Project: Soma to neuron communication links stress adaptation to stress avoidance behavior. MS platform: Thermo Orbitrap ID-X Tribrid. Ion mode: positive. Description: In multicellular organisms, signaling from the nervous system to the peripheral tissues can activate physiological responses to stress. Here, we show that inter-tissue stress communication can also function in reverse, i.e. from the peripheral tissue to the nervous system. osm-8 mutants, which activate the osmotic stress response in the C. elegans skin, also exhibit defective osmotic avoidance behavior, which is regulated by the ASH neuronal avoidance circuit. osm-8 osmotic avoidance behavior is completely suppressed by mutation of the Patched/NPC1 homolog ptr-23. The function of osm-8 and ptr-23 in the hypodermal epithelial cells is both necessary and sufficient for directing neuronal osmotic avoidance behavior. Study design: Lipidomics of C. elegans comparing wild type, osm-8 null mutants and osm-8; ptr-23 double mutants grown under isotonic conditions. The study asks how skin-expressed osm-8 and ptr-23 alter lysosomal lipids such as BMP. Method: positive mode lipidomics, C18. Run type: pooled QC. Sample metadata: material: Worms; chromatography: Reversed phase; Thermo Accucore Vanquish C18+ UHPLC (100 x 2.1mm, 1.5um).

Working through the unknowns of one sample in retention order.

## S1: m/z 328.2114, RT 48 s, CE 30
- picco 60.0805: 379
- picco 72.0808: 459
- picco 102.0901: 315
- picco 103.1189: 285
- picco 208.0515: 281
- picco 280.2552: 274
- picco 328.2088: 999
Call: Ion formula probably C17H30NO5+. This scan alone may not settle the call. The spectrum may be mixed.

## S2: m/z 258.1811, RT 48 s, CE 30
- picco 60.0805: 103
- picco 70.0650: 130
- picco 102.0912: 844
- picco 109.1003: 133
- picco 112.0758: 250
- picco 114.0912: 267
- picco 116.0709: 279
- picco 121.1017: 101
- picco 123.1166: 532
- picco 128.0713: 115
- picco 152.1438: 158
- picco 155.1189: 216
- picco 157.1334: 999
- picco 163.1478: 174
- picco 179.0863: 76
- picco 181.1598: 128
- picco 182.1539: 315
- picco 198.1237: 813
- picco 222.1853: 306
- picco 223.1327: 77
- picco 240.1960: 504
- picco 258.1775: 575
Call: Ion formula probably C12H24N3O3+. This scan alone may not settle the call. (p = 0.75) The spectrum may be mixed.
Peak assignments: 198.1237 C9H16N3O2+ (C3H8O lost); 182.1539 C11H20NO+ (CH4N2O2 lost); 157.1334 C8H17N2O+ (C4H7NO2 lost); 152.1438 C10H18N+ (C2H6N2O3 lost); 128.0713 C6H10NO2+ (C6H14N2O lost); 123.1166 C9H15+ (C3H9N3O3 lost); 121.1017 C9H13+ (C3H11N3O3 lost); 116.0709 C5H10NO2+ (C7H14N2O lost); 114.0912 C6H12NO+ (C6H12N2O2 lost); 112.0758 C6H10NO+ (C6H14N2O2 lost); 109.1003 C8H13+ (C4H11N3O3 lost); 102.0912 C5H12NO+ (C7H12N2O2 lost); 70.0650 C4H8N+ (C8H16N2O3 lost); 60.0805 C3H10N+ (C9H14N2O3 lost)

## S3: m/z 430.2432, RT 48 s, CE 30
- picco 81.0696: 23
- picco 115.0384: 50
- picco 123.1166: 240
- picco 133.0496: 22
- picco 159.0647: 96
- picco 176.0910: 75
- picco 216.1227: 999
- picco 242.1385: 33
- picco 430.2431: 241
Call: [M+H]+ of C21H35NO8, probably COC(=O)CCC(=O)OCCN1C(C)(C)CC(OC(=O)CCC(=O)OC)CC1(C)C. Class: Carboxylic acids and derivatives. (p = 0.77).
Peak assignments: 430.2431 C21H36NO8+ (precursor); 216.1227 C10H18NO4+; 176.0910 C7H14NO4+; 159.0647 C7H11O4+ from *CCOC(=O)CCC(=O)OC; 123.1166 C9H15+; 115.0384 C5H7O3+ from *C(=O)CCC(=O)OC
Candidates for C21H35NO8 [M+H]+, with the chance of each: COC(=O)CCC(=O)OCCN1C(C)(C)CC(OC(=O)CCC(=O)OC)CC1(C)C 77%; something else 23%

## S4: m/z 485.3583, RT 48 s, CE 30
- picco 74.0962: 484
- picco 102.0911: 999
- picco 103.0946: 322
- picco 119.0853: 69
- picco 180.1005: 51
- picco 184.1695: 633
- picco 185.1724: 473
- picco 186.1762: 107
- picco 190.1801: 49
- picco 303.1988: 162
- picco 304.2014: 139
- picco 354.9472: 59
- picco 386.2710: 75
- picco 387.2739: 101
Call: Ion formula probably C26H49N2O6+. (p = 0.57).
Peak assignments: 387.2739 C21H39O6+ (C5H10N2 lost); 190.1801 C10H24NO2+; 184.1695 C11H22NO+; 119.0853 C9H11+; 102.0911 C5H12NO+; 74.0962 C4H12N+
Candidates for C26H48N2O6 [M+H]+, with the chance of each: CC1(C)CC(OC(=O)CCC(=O)OC2CC(C)(C)N(CCO)C(C)(C)C2)CC(C)(C)N1CCO 11%; something else 89%

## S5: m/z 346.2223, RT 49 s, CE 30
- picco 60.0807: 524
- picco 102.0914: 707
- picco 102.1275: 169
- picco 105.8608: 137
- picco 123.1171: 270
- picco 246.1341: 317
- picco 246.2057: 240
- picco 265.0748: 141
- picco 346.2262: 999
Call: Low-mass fragments fit 102.1275 C6H16N+, 102.0914 C5H12NO+, 60.0807 C3H10N+.

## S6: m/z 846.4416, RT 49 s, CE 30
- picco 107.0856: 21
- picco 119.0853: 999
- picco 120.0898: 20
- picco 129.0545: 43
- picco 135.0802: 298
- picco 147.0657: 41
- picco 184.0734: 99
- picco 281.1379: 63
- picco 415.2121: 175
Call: Ion formula probably C48H64NO12+. This ion alone may not settle the call. (p = 0.66).
Peak assignments: 281.1379 C15H21O5+; 147.0657 C6H11O4+; 135.0802 C9H11O+; 129.0545 C6H9O3+; 119.0853 C9H11+

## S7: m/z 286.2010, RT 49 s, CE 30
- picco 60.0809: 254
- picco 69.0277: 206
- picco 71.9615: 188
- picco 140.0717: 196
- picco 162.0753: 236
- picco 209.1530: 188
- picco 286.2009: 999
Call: Composition C15H28NO4+; not identified further. This scan alone may not settle the call. (p = 0.96).
Peak assignments: 286.2009 C15H28NO4+ (precursor); 209.1530 C13H21O2+ (C2H7NO2 lost); 162.0753 C6H12NO4+ (C9H16 lost); 60.0809 C3H10N+

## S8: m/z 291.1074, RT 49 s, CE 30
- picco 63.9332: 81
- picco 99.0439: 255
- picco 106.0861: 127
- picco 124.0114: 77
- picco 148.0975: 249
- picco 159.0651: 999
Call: Composition C12H19O8+; not identified further. This scan alone may not settle the call. (p = 0.93).
Peak assignments: 159.0651 C7H11O4+ (C5H8O4 lost); 99.0439 C5H7O2+ (C7H12O6 lost)

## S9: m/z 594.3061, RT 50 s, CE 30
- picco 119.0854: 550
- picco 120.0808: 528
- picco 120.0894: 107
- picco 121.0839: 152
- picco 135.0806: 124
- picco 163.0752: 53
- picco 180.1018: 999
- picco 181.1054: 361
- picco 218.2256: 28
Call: Low-mass fragments fit 135.0806 C9H11O+, 120.0808 C8H10N+, 119.0854 C9H11+. Commonly read as 120.0808 (phenylalanine immonium), though other structures fit.

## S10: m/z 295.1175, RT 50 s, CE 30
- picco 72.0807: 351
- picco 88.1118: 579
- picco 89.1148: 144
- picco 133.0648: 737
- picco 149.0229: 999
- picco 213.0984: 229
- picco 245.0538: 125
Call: Ion formula probably C15H19O6+. This scan alone may not settle the call. (p = 0.81).
Peak assignments: 149.0229 C8H5O3+ (C7H14O3 lost); 133.0648 C9H9O+ (C6H10O5 lost)

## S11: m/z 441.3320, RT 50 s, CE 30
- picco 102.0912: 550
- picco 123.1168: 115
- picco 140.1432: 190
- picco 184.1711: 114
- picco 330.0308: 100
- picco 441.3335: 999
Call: C24H45N2O5+; most likely C24H44N2O5 as [M+H]+. No structure assigned. Class: Piperidines. This scan alone may not settle the call. (p = 0.92).
Peak assignments: 441.3335 C24H45N2O5+ (precursor); 140.1432 C9H18N+; 123.1168 C9H15+; 102.0912 C5H12NO+
Candidates for C24H44N2O5 [M+H]+, with the chance of each: CC1(C)CC(OC(=O)CCC(=O)OC2CC(C)(C)N(CCO)C(C)(C)C2)CC(C)(C)N1 (in silico) 11%; something else 89%

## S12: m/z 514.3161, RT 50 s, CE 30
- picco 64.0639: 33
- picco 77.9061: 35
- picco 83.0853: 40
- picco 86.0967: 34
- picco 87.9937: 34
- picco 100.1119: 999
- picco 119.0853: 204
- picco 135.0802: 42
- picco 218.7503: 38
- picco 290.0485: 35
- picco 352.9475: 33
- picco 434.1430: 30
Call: Ion formula probably C30H44NO6+. (p = 0.81).
Peak assignments: 135.0802 C9H11O+; 119.0853 C9H11+; 100.1119 C6H14N+; 83.0853 C6H11+

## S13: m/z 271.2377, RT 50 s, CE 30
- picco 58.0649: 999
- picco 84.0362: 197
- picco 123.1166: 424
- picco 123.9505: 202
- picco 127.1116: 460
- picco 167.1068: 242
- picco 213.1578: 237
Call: Low-mass fragments fit 127.1116 C8H15O+, 123.1166 C9H15+, 58.0649 C3H8N+. Tentative formulas, best first: C15H31N2O2+ (score 0.35, explains 55%). The spectrum may be mixed.

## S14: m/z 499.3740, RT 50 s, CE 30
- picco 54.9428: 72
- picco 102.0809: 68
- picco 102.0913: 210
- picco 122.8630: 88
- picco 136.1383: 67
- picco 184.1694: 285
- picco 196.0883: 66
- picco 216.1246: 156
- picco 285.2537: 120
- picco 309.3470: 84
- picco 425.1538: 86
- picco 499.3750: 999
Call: Ion formula probably C27H51N2O6+. This scan alone may not settle the call. (p = 0.84).
Peak assignments: 499.3750 C27H51N2O6+ (precursor); 285.2537 C16H33N2O2+; 216.1246 C13H16N2O+•; 196.0883 C14H12O+•; 184.1694 C11H22NO+; 102.0913 C5H12NO+

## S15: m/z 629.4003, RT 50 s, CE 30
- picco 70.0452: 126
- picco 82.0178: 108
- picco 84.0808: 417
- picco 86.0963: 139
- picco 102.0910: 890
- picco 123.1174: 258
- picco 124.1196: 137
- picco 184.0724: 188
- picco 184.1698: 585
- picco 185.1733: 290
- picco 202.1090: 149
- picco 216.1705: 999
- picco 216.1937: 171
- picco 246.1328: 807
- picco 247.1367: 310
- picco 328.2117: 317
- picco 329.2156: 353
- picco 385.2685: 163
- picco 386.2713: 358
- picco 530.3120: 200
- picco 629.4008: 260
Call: Low-mass fragments fit 102.0910 C5H12NO+, 86.0963 C5H12N+, 84.0808 C5H10N+. Commonly read as 84.0808 (lysine or pipecolate immonium), though other structures fit.

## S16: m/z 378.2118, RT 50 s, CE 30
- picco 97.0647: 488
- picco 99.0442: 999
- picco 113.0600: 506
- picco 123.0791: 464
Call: C17H32NO8+; most likely C17H28O8 as [M+NH4]+. No structure assigned. This scan alone may not settle the call. (p = 0.86).
Peak assignments: 113.0600 C6H9O2+; 99.0442 C5H7O2+; 97.0647 C6H9O+
Candidates for C17H28O8 [M+NH4]+, with the chance of each: C(OCC(COCC1CO1)(COCC1CO1)COCC1CO1)C1CO1 34%; CCC(=O)OCC(COC(=O)CC)(COC(=O)CC)COC(=O)CC 5%; something else 61%
